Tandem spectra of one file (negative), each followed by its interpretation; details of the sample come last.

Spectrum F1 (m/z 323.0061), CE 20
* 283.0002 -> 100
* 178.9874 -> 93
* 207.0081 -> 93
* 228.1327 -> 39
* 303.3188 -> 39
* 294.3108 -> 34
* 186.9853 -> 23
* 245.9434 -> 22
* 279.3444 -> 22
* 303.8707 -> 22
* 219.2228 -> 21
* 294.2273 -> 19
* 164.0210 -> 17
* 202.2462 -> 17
No confident formula. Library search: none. It comes off at 5.5 min.

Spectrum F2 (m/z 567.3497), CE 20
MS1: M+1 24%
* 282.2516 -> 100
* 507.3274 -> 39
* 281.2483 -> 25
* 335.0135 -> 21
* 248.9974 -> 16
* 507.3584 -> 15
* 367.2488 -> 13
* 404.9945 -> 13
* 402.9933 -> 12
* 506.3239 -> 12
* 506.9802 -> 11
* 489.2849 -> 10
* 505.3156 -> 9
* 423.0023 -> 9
The ion is C27H53NO9P-. The selected precursor is its M+1 isotope peak. It comes off at 5.6 min.

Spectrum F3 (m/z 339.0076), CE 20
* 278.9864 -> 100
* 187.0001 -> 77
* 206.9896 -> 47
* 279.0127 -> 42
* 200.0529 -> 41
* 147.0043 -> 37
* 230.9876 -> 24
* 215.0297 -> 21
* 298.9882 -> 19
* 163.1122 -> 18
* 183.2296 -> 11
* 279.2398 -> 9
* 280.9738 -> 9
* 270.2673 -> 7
Neutral losses: C2H4O2 to 278.9864. Candidate ion formulas, none certain: C8H11N4O7S2- (score 0.14, explains 54%). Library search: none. It comes off at 5.7 min.

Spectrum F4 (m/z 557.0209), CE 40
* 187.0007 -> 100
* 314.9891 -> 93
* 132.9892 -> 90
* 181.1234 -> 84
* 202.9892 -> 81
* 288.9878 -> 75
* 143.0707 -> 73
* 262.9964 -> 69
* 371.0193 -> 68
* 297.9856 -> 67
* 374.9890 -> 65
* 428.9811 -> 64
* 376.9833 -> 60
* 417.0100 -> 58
No confident formula. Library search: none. It comes off at 5.8 min.

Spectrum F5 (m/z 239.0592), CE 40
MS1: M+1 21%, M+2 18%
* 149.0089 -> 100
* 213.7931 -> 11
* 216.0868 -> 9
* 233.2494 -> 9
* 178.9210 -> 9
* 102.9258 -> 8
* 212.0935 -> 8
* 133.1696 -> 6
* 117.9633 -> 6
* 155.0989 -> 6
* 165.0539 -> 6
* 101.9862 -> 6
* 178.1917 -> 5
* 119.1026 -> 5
Candidate ion formulas, none certain: C8H15O6S- (score 0.14, explains 18%). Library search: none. It comes off at 5.9 min.

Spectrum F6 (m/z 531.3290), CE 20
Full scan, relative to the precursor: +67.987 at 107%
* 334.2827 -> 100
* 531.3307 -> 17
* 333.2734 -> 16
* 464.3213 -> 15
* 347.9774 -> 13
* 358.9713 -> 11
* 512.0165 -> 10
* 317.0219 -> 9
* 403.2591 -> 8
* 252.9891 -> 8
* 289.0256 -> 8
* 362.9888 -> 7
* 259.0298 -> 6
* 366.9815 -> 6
Tentative composition C27H49NO7P-. The selected precursor is its M+1 isotope peak. It comes off at 5.9 min.

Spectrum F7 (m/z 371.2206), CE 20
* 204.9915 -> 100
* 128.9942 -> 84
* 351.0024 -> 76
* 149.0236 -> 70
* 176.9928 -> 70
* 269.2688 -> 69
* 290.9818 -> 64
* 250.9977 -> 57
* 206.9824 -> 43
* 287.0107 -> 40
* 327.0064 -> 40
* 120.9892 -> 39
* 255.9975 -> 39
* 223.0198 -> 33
Tentative composition C21H32NaO4-. This ion alone may not settle the call. Much of the strong signal is not assigned to this ion. The spectrum may be mixed. It comes off at 6.2 min.

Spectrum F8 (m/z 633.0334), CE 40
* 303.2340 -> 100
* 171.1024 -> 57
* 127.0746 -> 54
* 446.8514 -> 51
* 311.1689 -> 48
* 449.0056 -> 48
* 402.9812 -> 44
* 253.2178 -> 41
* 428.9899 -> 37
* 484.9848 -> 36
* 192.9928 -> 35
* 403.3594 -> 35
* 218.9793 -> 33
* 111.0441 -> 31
No confident formula. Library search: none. The spectrum may be mixed. It comes off at 6.3 min.

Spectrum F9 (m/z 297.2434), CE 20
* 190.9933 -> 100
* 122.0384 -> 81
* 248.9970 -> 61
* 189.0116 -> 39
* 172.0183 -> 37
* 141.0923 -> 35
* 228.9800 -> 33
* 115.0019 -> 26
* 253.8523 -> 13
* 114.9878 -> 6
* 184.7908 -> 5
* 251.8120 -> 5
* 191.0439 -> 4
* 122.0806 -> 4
Tentative composition C18H33O3-. Much of the strong signal is not assigned to this ion. The spectrum may be mixed. It comes off at 6.3 min.

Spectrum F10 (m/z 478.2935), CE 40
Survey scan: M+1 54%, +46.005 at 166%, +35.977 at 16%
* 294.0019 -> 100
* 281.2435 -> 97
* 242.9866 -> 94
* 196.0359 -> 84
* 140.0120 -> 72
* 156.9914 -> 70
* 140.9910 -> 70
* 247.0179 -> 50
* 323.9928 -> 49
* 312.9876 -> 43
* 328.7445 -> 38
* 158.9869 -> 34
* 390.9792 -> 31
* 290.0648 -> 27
Tentative composition C23H45NO7P-. It comes off at 6.3 min.

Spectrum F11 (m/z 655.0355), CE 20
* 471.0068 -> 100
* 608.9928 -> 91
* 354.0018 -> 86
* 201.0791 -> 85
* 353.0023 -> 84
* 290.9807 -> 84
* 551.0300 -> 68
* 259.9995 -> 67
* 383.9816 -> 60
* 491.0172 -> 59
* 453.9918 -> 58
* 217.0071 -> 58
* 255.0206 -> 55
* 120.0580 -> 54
Neutral losses: C2H6O to 608.9928. No confident formula. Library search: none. It comes off at 6.7 min.

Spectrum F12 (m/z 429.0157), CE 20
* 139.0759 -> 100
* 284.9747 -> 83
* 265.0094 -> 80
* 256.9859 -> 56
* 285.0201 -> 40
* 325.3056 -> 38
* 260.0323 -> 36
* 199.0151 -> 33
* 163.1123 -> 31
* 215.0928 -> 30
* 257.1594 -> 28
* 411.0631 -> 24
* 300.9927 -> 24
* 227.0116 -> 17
No confident formula. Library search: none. It comes off at 6.8 min.

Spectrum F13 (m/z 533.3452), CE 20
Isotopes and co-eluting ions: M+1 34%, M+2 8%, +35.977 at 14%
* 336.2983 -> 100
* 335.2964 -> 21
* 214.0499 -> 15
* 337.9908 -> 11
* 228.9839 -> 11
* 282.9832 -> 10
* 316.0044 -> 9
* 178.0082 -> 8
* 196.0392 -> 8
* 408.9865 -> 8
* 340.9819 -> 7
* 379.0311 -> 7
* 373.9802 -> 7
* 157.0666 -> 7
Tentative composition C27H51NO7P-. The selected precursor is its M+1 isotope peak. It comes off at 6.8 min.

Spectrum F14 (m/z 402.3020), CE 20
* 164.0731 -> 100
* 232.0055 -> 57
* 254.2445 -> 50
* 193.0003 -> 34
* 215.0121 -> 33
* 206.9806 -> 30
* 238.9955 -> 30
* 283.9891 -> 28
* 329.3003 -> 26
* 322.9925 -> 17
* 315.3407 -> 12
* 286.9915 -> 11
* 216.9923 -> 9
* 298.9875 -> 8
Tentative composition C25H40NO3-. Much of the strong signal is not assigned to this ion. The spectrum may be mixed. It comes off at 6.8 min.

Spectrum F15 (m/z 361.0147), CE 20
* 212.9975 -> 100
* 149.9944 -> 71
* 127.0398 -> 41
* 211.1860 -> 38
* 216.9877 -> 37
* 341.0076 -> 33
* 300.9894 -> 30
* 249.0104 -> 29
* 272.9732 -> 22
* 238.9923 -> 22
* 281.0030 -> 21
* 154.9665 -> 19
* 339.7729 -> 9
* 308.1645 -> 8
Neutral losses: HF to 341.0076. No confident formula. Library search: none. It comes off at 6.8 min.

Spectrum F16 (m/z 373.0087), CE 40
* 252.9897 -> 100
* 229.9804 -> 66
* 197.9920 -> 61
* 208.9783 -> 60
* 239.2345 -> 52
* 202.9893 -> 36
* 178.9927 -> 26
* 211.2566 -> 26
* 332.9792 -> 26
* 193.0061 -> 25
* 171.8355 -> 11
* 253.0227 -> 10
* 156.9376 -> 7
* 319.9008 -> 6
Candidate ion formulas, none certain: C14H14ClN2O4S2- (score 0.10, explains 57%). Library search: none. The spectrum may be mixed. It comes off at 6.9 min.

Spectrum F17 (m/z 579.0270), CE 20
* 112.9821 -> 100
* 355.0192 -> 69 = C7H17O12P2-
* 191.1049 -> 60
* 394.9918 -> 60
* 254.0282 -> 52
* 414.9764 -> 48
* 254.9868 -> 47
* 328.9969 -> 46
* 453.0354 -> 45
* 257.1038 -> 43
* 247.0210 -> 41
* 352.0023 -> 41 = C9H8N2O13-•
* 304.3329 -> 40
* 201.0761 -> 37 = C9H13O5-
Tentative composition C15H21N2O18P2-. It comes off at 6.9 min.

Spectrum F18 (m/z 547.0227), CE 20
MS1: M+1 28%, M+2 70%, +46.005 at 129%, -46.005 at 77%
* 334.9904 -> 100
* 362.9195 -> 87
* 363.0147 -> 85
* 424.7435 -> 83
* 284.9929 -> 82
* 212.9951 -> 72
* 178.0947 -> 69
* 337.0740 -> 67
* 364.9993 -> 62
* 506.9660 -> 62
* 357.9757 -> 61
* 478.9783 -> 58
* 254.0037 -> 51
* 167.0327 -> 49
No confident formula. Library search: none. It comes off at 7.0 min.

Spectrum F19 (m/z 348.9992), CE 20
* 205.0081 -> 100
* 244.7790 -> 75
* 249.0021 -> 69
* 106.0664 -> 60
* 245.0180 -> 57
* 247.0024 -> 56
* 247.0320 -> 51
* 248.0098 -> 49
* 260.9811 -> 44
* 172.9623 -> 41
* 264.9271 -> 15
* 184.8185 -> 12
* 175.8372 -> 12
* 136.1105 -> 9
No confident formula. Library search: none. It comes off at 7.0 min.

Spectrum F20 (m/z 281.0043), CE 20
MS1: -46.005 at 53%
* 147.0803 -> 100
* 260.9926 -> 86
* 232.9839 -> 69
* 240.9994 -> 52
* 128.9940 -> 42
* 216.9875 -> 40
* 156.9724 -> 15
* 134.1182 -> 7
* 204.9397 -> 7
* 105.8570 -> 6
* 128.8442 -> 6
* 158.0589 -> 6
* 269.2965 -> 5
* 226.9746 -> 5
Neutral losses: CH2O2 + H2O to 216.9875. No confident formula. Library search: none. It comes off at 7.1 min.

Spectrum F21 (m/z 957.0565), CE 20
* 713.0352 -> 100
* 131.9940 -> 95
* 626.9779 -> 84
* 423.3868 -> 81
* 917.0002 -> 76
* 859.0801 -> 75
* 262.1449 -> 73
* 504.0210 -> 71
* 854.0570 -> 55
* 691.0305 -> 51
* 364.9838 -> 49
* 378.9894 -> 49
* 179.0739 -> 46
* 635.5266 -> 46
No confident formula. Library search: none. The spectrum may be mixed. It comes off at 7.2 min.

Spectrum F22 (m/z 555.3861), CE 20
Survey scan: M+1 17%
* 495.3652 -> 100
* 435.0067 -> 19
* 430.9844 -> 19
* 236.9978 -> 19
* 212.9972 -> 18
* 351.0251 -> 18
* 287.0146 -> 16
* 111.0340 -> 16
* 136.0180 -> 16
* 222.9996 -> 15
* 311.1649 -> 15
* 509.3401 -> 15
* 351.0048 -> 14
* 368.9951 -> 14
The ion is C27H57NO8P-. The selected precursor is its M+1 isotope peak. It comes off at 7.2 min.

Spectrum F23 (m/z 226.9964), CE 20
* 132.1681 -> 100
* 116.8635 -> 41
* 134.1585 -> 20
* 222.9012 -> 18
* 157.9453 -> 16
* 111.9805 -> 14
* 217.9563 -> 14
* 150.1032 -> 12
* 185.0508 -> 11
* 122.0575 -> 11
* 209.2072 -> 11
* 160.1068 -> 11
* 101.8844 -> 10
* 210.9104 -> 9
No confident formula. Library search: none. The spectrum may be mixed. It comes off at 7.2 min.

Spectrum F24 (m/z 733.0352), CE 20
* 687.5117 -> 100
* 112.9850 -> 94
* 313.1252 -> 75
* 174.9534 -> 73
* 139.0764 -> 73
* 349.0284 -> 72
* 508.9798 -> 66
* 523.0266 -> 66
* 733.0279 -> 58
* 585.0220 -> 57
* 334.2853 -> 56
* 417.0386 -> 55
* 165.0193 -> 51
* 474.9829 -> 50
No confident formula. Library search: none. It comes off at 7.3 min.

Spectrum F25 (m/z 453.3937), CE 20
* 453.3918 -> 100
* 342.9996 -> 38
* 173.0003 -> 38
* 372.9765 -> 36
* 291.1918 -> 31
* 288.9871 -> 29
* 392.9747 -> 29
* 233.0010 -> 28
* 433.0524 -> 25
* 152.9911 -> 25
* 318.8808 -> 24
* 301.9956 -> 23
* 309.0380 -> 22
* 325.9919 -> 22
No confident formula. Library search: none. The spectrum may be mixed. It comes off at 7.3 min.

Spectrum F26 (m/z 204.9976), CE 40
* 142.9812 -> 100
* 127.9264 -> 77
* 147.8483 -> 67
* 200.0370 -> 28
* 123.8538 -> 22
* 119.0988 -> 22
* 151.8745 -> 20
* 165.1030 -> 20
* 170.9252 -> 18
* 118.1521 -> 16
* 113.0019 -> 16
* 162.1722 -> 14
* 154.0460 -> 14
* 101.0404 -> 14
No confident formula. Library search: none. The spectrum may be mixed. It comes off at 7.3 min.

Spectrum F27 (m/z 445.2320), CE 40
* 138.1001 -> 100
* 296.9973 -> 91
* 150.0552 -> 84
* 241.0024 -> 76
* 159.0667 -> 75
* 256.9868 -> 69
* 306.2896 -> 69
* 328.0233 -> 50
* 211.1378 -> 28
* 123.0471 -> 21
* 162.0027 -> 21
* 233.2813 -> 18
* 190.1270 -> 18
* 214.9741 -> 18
No confident formula. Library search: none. It comes off at 7.5 min.

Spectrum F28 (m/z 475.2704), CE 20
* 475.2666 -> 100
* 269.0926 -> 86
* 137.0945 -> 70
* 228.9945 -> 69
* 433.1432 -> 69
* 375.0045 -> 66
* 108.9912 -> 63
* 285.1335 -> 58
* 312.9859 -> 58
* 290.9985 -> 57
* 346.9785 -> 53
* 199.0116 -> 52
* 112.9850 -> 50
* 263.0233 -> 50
Tentative composition C27H39O7-. Much of the strong signal is not assigned to this ion. It comes off at 7.6 min.

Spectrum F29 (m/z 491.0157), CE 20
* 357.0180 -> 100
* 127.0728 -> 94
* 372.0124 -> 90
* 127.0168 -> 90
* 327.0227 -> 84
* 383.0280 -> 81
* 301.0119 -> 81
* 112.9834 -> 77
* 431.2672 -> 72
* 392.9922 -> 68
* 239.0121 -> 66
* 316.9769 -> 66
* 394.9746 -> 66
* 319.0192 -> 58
No confident formula. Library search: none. The spectrum may be mixed. It comes off at 7.6 min.

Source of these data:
Mass spectrometer: Agilent 6560 Ion Mobility
Sample: method: negative mode, DDA, reversed phase lipidomics; run type: pooled QC; chromatography: Reversed phase; Thermo Hypersil GOLD aQ (100 x 2.1mm,1.9um); material: Kidney
Title: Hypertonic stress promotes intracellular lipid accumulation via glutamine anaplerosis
